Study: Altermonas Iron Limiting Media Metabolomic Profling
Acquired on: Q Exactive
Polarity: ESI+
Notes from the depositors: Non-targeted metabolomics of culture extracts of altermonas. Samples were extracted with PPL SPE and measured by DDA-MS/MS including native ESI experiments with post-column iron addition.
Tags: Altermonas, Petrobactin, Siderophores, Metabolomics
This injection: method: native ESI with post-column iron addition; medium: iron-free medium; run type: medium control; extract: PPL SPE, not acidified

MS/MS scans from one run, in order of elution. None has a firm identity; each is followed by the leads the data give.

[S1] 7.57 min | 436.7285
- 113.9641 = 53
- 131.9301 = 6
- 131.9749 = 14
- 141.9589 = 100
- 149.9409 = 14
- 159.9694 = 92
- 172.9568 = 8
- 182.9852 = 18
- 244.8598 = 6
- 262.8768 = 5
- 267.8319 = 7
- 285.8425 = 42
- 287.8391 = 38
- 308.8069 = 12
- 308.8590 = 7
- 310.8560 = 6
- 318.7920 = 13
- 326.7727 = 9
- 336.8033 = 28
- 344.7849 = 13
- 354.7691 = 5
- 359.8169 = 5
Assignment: Reads as inorganic or metal-containing ion.

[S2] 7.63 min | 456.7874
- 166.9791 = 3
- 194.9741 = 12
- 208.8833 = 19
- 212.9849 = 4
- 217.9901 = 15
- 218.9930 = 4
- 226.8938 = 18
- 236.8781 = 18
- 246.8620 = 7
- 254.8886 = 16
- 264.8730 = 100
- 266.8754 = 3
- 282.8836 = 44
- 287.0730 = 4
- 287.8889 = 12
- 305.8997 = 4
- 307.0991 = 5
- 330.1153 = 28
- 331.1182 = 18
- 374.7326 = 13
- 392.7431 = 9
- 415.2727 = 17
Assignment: Reads as inorganic or metal-containing ion.

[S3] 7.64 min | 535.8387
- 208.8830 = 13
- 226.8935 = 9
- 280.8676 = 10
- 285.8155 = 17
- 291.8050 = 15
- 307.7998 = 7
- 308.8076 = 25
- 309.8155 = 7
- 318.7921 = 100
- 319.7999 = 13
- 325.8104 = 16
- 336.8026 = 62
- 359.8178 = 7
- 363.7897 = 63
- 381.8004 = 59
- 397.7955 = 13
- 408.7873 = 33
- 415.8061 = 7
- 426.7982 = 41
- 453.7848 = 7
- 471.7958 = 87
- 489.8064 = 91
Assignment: Reads as inorganic or metal-containing ion.
